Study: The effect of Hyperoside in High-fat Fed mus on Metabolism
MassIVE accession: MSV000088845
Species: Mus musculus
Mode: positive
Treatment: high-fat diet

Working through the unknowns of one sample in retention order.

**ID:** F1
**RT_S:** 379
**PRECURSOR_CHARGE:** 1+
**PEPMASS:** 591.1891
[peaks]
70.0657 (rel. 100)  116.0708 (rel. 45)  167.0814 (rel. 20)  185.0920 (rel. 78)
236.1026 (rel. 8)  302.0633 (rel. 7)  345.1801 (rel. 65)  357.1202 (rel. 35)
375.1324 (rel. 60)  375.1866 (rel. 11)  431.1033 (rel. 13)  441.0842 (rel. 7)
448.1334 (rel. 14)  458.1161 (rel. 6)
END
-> Fragments with one fitting formula: 167.0814 C8H11N2O2+, 116.0708 C5H10NO2+.

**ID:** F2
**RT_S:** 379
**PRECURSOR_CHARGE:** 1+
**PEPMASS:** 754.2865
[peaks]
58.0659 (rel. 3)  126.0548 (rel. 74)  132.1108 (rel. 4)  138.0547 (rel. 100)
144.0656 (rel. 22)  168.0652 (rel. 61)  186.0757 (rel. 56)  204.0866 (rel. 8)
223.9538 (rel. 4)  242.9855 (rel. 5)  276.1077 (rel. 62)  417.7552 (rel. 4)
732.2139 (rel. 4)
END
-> Tentatively CC(=O)NC1C(OC2C(CO)OC(O)C(NC(C)=O)C2OC(C)C(=O)O)OC(CO)C(OC2OC(CO)C(O)C(OC(C)C(=O)O)C2NC(C)=O)C1O or a related isomer (C30H49N3O20, [M+H-H2O]+). Class: Organooxygen compounds. Confidence 0.52.
Chance of each structure for C30H49N3O20 [M+H-H2O]+: 0.23 CC(=O)NC1C(OC2C(CO)OC(O)C(NC(C)=O)C2OC(C)C(=O)O)OC(CO)C(OC2OC(CO)C(O)C(OC(C)C(=O)O)C2NC(C)=O)C1O | 0.77 none of these
Peaks: m/z 126.0548 C6H8NO2+ | m/z 138.0547 C7H8NO2+ | m/z 144.0656 C6H10NO3+ | m/z 168.0652 C8H10NO3+ | m/z 186.0757 C8H12NO4+ | m/z 204.0866 C8H14NO5+ | m/z 276.1077 C11H18NO7+

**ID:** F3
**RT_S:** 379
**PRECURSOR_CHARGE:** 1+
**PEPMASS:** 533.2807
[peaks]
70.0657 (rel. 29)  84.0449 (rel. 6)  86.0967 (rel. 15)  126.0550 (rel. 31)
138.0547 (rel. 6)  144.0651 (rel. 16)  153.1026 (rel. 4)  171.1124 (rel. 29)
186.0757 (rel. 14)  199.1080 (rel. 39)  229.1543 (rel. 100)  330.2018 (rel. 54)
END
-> Best ion formula, uncertain: C23H41N4O10+. Confidence 0.87.
Peaks: m/z 70.0657 C4H8N+ | m/z 84.0449 C4H6NO+ | m/z 86.0967 C5H12N+ | m/z 126.0550 C6H8NO2+ | m/z 138.0547 C7H8NO2+ | m/z 144.0651 C6H10NO3+ | m/z 153.1026 C8H13N2O+ | m/z 171.1124 C8H15N2O2+ | m/z 186.0757 C8H12NO4+ | m/z 199.1080 C9H15N2O3+ | m/z 229.1543 C11H21N2O3+ | m/z 330.2018 C15H28N3O5+

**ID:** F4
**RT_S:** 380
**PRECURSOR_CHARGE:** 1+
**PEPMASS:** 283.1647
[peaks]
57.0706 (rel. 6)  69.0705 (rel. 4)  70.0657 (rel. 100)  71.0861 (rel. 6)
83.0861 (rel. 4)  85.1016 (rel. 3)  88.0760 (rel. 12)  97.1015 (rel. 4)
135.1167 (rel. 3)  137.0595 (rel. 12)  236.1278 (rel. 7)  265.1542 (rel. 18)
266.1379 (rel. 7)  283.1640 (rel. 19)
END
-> Best ion formula, uncertain: C14H23N2O4+. Confidence 0.89.
Peaks: m/z 57.0706 C4H9+ | m/z 69.0705 C5H9+ | m/z 70.0657 C4H8N+ | m/z 71.0861 C5H11+ | m/z 88.0760 C4H10NO+ | m/z 97.1015 C7H13+ | m/z 137.0595 C8H9O2+ | m/z 236.1278 C13H18NO3+ loss of CH5NO | m/z 265.1542 C14H21N2O3+ loss of H2O | m/z 266.1379 C14H20NO4+ loss of NH3 | m/z 283.1640 C14H23N2O4+ (precursor)

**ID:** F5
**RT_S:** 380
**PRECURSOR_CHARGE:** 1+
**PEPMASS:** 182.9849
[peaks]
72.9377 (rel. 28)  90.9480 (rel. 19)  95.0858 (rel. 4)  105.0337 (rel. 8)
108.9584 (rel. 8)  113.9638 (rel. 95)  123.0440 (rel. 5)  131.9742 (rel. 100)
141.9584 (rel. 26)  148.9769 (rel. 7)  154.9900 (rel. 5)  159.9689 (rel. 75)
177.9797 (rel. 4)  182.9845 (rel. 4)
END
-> Reads as inorganic or metal-containing ion. Confidence 0.80.

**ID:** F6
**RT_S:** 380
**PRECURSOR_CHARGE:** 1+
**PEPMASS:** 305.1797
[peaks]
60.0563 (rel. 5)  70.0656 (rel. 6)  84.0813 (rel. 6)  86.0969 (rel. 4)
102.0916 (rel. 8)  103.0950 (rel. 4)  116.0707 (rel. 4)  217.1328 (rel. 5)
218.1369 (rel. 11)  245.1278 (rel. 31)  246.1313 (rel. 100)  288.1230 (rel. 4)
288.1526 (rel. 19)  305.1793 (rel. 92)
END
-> Losses from the precursor: NH3 to 288.1526. Fragments with one fitting formula: 102.0916 C5H12NO+.

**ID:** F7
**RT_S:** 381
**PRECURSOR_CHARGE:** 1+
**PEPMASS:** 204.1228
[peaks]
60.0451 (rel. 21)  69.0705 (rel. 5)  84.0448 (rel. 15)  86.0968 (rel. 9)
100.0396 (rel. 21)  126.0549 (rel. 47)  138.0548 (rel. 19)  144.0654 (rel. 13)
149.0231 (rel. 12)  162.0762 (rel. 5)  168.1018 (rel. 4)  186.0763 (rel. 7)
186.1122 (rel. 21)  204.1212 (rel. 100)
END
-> Losses from the precursor: H2O to 186.1122, C3H6 to 162.0762. Fragments with one fitting formula: 162.0762 C6H12NO4+, 144.0654 C6H10NO3+, 100.0396 C4H6NO2+, 86.0968 C5H12N+, 84.0448 C4H6NO+. Often a marker: 86.0968 (leucine or isoleucine immonium), 84.0448 (glutamate or glutamine fragment); isomers are possible.

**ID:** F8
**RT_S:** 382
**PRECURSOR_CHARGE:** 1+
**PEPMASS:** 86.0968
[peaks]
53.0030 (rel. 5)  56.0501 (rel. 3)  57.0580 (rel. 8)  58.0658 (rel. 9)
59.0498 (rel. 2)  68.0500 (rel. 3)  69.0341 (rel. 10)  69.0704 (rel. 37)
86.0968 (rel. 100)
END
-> Losses from the precursor: NH3 to 69.0704, C2H4 to 58.0658.

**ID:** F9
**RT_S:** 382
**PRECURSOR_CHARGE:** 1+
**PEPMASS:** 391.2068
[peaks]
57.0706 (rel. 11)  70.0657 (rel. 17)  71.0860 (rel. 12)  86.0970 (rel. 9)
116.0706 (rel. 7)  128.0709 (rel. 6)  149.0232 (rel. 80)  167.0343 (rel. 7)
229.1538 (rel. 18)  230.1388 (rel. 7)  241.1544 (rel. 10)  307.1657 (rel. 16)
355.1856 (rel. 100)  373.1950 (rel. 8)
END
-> Best ion formula, uncertain: C17H31N2O8+. This spectrum alone may not be enough to confirm it. Confidence 0.68.
Peaks: m/z 57.0706 C4H9+ | m/z 70.0657 C4H8N+ | m/z 71.0860 C5H11+ | m/z 86.0970 C5H12N+ | m/z 116.0706 C5H10NO2+ | m/z 128.0709 C6H10NO2+ | m/z 149.0232 C8H5O3+ | m/z 167.0343 C8H7O4+ | m/z 229.1538 C11H21N2O3+ | m/z 230.1388 C11H20NO4+ | m/z 241.1544 C12H21N2O3+ | m/z 307.1657 C16H23N2O4+ loss of CH8O4 | m/z 355.1856 C17H27N2O6+ loss of 2 H2O

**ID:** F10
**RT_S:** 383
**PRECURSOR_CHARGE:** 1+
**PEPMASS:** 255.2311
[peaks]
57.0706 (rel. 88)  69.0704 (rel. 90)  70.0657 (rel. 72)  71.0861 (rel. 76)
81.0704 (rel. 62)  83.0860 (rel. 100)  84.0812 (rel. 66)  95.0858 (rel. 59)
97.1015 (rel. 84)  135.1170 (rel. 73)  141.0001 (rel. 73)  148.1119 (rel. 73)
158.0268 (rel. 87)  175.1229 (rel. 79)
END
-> Fragments with one fitting formula: 97.1015 C7H13+, 95.0858 C7H11+, 83.0860 C6H11+.

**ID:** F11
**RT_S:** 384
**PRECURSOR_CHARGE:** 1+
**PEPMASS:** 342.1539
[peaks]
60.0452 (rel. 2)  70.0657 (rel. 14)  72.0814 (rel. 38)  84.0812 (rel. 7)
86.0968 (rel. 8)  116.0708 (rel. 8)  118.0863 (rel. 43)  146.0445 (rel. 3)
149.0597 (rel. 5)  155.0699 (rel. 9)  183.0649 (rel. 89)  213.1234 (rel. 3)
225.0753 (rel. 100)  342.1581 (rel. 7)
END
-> Likely formula C16H23NO7 ([M+H]+, ion C16H24NO7+). Confidence 0.88.
Peaks: m/z 70.0657 C4H8N+ | m/z 72.0814 C4H10N+ | m/z 84.0812 C5H10N+ | m/z 86.0968 C5H12N+ | m/z 116.0708 C5H10NO2+ | m/z 118.0863 C5H12NO2+ | m/z 149.0597 C9H9O2+ | m/z 155.0699 C8H11O3+ | m/z 183.0649 C9H11O4+ | m/z 225.0753 C11H13O5+ | m/z 342.1581 C16H24NO7+ (precursor)

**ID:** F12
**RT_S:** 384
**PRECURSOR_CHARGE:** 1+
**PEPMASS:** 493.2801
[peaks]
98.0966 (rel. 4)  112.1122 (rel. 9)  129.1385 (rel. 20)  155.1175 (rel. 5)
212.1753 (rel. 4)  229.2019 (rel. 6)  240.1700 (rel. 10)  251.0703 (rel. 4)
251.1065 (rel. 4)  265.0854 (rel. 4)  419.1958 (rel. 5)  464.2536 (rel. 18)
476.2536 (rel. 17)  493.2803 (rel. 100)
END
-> Tentatively O=C1C2c3cc(ccc3OC2c2ccc(O)cc2)C2CC(O)=NCCCN1CCCCNCCCN2 or a related isomer (C28H36N4O4, [M+H]+). Confidence 0.52.
Chance of each structure for C28H36N4O4 [M+H]+: 0.42 O=C1C2c3cc(ccc3OC2c2ccc(O)cc2)C2CC(O)=NCCCN1CCCCNCCCN2 | 0.13 O=C1CC2NCCCNCCCCN(CCCN1)C(=O)C1c3c(cccc32)OC1c1ccc(O)cc1 | 0.06 O=C1CC2NCCCNCCCCN(CCCN1)C(=O)C=Cc1ccc(O)c(c1)Oc1ccc2cc1 | 0.39 none of these
Peaks: m/z 98.0966 C6H12N+ | m/z 112.1122 C7H14N+ | m/z 129.1385 C7H17N2+ | m/z 155.1175 C8H15N2O+ | m/z 212.1753 C11H22N3O+ | m/z 229.2019 C11H25N4O+ | m/z 240.1700 C12H22N3O2+ | m/z 251.0703 C16H11O3+ | m/z 251.1065 C17H15O2+ | m/z 265.0854 C17H13O3+ | m/z 419.1958 C25H27N2O4+ loss of C3H10N2 | m/z 464.2536 C27H34N3O4+ loss of CH3N | m/z 476.2536 C28H34N3O4+ loss of NH3 | m/z 493.2803 C28H37N4O4+ (precursor)

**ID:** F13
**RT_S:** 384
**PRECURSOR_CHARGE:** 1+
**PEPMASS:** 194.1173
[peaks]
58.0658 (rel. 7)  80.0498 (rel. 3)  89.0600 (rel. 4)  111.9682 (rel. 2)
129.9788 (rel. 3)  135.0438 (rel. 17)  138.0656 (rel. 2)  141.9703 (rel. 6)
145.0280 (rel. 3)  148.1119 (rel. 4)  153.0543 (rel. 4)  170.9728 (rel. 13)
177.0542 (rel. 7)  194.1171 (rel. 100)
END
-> Likely formula C11H15NO2 ([M+H]+, ion C11H16NO2+).

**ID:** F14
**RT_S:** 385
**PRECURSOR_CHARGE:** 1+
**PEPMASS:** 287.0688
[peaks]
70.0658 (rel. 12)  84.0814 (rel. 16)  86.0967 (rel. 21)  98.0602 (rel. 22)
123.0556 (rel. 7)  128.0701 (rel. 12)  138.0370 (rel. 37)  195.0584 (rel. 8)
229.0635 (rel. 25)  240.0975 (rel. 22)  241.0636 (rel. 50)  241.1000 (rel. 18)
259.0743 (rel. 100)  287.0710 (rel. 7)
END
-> Likely formula C11H14N2O5S ([M+H]+, ion C11H15N2O5S+). Confidence 0.72.
Peaks: m/z 70.0658 C4H8N+ | m/z 84.0814 C5H10N+ | m/z 86.0967 C5H12N+ | m/z 98.0602 C5H8NO+ | m/z 123.0556 C6H7N2O+ | m/z 128.0701 C6H10NO2+ | m/z 138.0370 C7H8NS+ | m/z 195.0584 C9H11N2OS+ loss of C2H4O4 | m/z 229.0635 C9H13N2O3S+ loss of C2H2O2 | m/z 241.0636 C10H13N2O3S+ loss of CH2O2 | m/z 259.0743 C10H15N2O4S+ loss of CO | m/z 287.0710 C11H15N2O5S+ (precursor)

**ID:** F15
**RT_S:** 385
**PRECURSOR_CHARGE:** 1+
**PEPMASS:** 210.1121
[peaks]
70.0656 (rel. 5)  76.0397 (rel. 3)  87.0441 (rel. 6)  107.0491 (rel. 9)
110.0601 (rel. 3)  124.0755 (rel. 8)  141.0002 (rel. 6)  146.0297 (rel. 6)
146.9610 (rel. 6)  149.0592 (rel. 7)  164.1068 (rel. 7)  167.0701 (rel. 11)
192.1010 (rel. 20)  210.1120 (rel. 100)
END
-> Likely formula C11H15NO3 ([M+H]+, ion C11H16NO3+). Confidence 0.85.
Chance of each structure for C11H15NO3 [M+H]+: 0.16 p-Lactophenetide, CCOc1ccc(NC(=O)C(C)O)cc1 | 0.03 2-[1-(4-hydroxyphenyl)propan-2-ylamino]acetic acid, CC(Cc1ccc(O)cc1)NCC(=O)O | 0.81 none of these
Peaks: m/z 70.0656 C4H8N+ | m/z 76.0397 C2H6NO2+ | m/z 87.0441 C4H7O2+ | m/z 107.0491 C7H7O+ | m/z 110.0601 C6H8NO+ | m/z 124.0755 C7H10NO+ loss of C4H6O2 | m/z 149.0592 C9H9O2+ loss of C2H7NO | m/z 164.1068 C10H14NO+ loss of CH2O2 | m/z 167.0701 C9H11O3+ loss of C2H5N | m/z 192.1010 C11H14NO2+ loss of H2O | m/z 210.1120 C11H16NO3+ (precursor)

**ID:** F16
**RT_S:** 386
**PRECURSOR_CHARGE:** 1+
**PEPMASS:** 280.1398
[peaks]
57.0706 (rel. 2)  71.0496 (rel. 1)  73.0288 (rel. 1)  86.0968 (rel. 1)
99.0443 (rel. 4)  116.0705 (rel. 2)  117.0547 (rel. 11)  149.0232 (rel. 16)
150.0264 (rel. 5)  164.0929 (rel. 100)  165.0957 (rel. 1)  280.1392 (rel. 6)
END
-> Likely formula C12H17N5O3 ([M+H]+, ion C12H18N5O3+). Confidence 0.78.
Peaks: m/z 117.0547 C5H9O3+ | m/z 149.0232 C8H5O3+ | m/z 164.0929 C7H10N5+ | m/z 280.1392 C12H18N5O3+ (precursor)

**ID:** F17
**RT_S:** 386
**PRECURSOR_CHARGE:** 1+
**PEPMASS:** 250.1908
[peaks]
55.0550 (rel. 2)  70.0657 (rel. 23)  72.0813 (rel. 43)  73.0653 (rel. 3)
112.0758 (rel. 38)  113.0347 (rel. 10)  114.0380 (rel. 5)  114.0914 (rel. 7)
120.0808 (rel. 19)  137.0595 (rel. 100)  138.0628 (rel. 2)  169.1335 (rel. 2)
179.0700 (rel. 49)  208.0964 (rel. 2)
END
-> Fragments with one fitting formula: 120.0808 C8H10N+, 114.0914 C6H12NO+, 112.0758 C6H10NO+. Often a marker: 120.0808 (phenylalanine immonium); isomers are possible.

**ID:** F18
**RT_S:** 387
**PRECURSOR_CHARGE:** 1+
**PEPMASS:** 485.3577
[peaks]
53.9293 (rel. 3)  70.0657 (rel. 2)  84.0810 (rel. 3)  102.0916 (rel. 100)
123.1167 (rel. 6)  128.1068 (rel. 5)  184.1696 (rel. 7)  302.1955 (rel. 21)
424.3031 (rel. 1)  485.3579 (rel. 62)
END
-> Likely CC1(C)CC(OC(=O)CCC(=O)OC2CC(C)(C)N(CCO)C(C)(C)C2)CC(C)(C)N1CCO (C26H48N2O6, [M+H]+). Confidence 0.72.
Chance of each structure for C26H48N2O6 [M+H]+: 0.72 CC1(C)CC(OC(=O)CCC(=O)OC2CC(C)(C)N(CCO)C(C)(C)C2)CC(C)(C)N1CCO | 0.04 CCON1C(C)(C)CC(OC(=O)CCC(=O)OC2CC(C)(C)N(OCC)C(C)(C)C2)CC1(C)C | 0.24 none of these
Peaks: m/z 102.0916 C5H12NO+ | m/z 123.1167 C9H15+ | m/z 128.1068 C7H14NO+ | m/z 184.1696 C11H22NO+ from *C1CC(C)(C)N(CCO)C(C)(C)C1 | m/z 302.1955 C15H28NO5+ from *OC(=O)CCC(=O)OC1CC(C)(C)N(CCO)C(C)(C)C1 | m/z 485.3579 C26H49N2O6+ (precursor)

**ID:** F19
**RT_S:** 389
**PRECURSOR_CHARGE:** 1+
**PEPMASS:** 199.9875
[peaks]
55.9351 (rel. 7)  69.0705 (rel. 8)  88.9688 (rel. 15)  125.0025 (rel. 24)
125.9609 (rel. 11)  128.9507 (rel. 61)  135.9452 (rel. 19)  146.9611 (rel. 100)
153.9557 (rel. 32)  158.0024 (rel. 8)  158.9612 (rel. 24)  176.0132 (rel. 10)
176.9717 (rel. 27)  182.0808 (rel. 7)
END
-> Reads as inorganic or metal-containing ion. Confidence 0.80.

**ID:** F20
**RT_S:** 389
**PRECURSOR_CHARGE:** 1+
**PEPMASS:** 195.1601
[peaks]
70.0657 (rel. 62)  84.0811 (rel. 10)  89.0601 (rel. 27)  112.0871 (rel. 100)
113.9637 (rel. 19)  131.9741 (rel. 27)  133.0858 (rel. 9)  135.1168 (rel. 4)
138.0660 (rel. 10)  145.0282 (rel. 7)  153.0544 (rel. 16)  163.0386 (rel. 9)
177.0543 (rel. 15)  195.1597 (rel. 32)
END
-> Best ion formula, uncertain: C10H19N4+. This spectrum alone may not be enough to confirm it. Confidence 0.67.
Peaks: m/z 70.0657 C4H8N+ | m/z 84.0811 C5H10N+ | m/z 112.0871 C5H10N3+ loss of C5H9N | m/z 195.1597 C10H19N4+ (precursor)

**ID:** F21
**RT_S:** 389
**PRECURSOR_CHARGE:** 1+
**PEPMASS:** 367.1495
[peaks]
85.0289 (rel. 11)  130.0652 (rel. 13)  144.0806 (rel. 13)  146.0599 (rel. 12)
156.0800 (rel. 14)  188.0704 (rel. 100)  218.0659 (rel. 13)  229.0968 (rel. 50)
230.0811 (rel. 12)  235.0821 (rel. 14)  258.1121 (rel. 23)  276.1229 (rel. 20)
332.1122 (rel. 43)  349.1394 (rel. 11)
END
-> Tentatively 1-beta-D-Glucopyranosyl-L-tryptophan, NC(Cc1cn(C2OC(CO)C(O)C(O)C2O)c2ccccc12)C(=O)O or a related isomer (C17H22N2O7, [M+H]+). Confidence 0.55.
Chance of each structure for C17H22N2O7 [M+H]+: 0.33 1-beta-D-Glucopyranosyl-L-tryptophan, NC(Cc1cn(C2OC(CO)C(O)C(O)C2O)c2ccccc12)C(=O)O | 0.05 Tryptophan 2-C-mannoside, NC(Cc1c(C2OC(CO)C(O)C(O)C2O)[nH]c2ccccc12)C(=O)O | 0.62 none of these
Peaks: m/z 85.0289 C4H5O2+ | m/z 130.0652 C9H8N+ | m/z 144.0806 C10H10N+ | m/z 146.0599 C9H8NO+ | m/z 156.0800 C11H10N+ | m/z 188.0704 C11H10NO2+ | m/z 218.0659 C8H12NO6+ | m/z 229.0968 C13H13N2O2+ | m/z 230.0811 C13H12NO3+ | m/z 235.0821 C9H15O7+ | m/z 258.1121 C15H16NO3+ | m/z 276.1229 C15H18NO4+ loss of C2H5NO3 | m/z 332.1122 C17H18NO6+ loss of H2O + NH3 | m/z 349.1394 C17H21N2O6+ loss of H2O

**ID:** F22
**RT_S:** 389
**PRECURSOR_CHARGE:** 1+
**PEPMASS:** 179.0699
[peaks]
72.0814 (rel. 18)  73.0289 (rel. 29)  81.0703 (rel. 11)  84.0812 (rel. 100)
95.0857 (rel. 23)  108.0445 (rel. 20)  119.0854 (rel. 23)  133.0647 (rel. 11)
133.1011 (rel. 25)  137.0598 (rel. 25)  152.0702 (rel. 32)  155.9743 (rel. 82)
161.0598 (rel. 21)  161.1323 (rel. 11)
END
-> Losses from the precursor: H2O to 161.0598, C2H2O to 137.0598, CH2O2 to 133.0647. Fragments with one fitting formula: 137.0598 C8H9O2+, 119.0854 C9H11+, 108.0445 C6H6NO+, 95.0857 C7H11+, 81.0703 C6H9+.

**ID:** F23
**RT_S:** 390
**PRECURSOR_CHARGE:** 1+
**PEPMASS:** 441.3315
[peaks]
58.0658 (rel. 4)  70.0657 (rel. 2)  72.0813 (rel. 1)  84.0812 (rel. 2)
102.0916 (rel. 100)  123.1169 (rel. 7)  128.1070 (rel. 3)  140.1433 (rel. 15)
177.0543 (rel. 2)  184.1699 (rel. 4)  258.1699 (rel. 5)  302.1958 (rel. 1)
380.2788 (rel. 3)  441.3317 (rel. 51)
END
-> Likely formula C24H44N2O5 ([M+H]+, ion C24H45N2O5+). Confidence 0.90.
Chance of each structure for C24H44N2O5 [M+H]+: 0.16 CC1(C)CC(OC(=O)CCC(=O)OC2CC(C)(C)N(CCO)C(C)(C)C2)CC(C)(C)N1 (in silico) | 0.84 none of these
Peaks: m/z 102.0916 C5H12NO+ | m/z 123.1169 C9H15+ | m/z 140.1433 C9H18N+ | m/z 184.1699 C11H22NO+ | m/z 258.1699 C13H24NO4+ | m/z 441.3317 C24H45N2O5+ (precursor)

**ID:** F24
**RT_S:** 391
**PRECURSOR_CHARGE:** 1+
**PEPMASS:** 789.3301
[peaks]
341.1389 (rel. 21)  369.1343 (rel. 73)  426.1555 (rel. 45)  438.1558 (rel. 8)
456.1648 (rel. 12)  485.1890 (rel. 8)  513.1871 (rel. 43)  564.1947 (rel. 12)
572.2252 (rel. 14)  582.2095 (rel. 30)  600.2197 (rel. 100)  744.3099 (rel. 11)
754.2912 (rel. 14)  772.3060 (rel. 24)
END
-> Losses from the precursor: NH3 to 772.3060, CH3NO to 744.3099.

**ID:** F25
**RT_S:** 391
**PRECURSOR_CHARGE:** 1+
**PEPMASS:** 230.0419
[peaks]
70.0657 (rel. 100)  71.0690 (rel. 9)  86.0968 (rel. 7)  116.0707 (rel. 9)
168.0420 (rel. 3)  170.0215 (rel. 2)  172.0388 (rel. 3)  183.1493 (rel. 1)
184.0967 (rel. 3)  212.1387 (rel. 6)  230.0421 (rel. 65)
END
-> Fragments with one fitting formula: 116.0707 C5H10NO2+.

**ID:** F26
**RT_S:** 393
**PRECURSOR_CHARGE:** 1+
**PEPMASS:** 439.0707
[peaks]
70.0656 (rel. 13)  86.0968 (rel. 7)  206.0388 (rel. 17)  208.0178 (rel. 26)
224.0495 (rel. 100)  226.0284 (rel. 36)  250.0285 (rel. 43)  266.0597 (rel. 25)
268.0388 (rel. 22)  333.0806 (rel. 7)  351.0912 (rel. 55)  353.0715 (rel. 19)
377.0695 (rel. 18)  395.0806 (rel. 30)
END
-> Losses from the precursor: C3H2O3 to 353.0715. Fragments with one fitting formula: 86.0968 C5H12N+, 70.0656 C4H8N+.

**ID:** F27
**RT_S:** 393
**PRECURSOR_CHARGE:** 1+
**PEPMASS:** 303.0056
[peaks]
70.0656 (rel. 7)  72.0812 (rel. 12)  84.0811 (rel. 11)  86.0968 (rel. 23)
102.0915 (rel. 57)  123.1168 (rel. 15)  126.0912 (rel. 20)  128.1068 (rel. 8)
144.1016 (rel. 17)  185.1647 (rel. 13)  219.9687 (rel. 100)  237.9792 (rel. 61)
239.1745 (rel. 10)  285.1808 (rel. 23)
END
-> Fragments with one fitting formula: 102.0915 C5H12NO+, 86.0968 C5H12N+, 84.0811 C5H10N+, 72.0812 C4H10N+, 70.0656 C4H8N+. Often a marker: 86.0968 (leucine or isoleucine immonium); isomers are possible.

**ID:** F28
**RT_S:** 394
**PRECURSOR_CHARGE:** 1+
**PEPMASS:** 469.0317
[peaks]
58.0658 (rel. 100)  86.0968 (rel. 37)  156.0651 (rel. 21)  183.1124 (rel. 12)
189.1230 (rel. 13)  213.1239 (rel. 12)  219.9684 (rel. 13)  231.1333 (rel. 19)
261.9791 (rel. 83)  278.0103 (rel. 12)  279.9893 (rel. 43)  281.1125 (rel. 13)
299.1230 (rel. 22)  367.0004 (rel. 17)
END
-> Fragments with one fitting formula: 156.0651 C7H10NO3+, 86.0968 C5H12N+. Often a marker: 86.0968 (leucine or isoleucine immonium); isomers are possible.

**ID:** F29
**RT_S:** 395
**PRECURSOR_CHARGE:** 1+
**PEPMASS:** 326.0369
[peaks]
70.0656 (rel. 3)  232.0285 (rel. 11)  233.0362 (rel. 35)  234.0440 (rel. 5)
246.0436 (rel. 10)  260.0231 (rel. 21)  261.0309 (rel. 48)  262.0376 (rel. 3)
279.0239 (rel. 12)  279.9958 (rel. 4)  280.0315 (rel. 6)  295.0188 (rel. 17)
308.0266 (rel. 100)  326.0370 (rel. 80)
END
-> Likely Urothion, CSc1c(C(O)CO)sc2nc3nc(N)[nH]c(=O)c3nc12 (C11H11N5O3S2, [M+H]+). Class: Pteridines and derivatives. Confidence 0.77.
Chance of each structure for C11H11N5O3S2 [M+H]+: 0.77 Urothion, CSc1c(C(O)CO)sc2nc3nc(N)[nH]c(=O)c3nc12 | 0.23 none of these
Peaks: m/z 232.0285 C9H6N5OS+ loss of C2H6O2S | m/z 233.0362 C9H7N5OS+• | m/z 234.0440 C9H8N5OS+ loss of C2H4O2S | m/z 246.0436 C10H8N5OS+ loss of CH4O2S | m/z 260.0231 C10H6N5O2S+ loss of CH6OS | m/z 261.0309 C10H7N5O2S+• | m/z 279.0239 C10H9N5OS2+• | m/z 280.0315 C10H10N5OS2+ loss of CH2O2 | m/z 295.0188 C10H9N5O2S2+• | m/z 308.0266 C11H10N5O2S2+ loss of H2O | m/z 326.0370 C11H12N5O3S2+ (precursor)
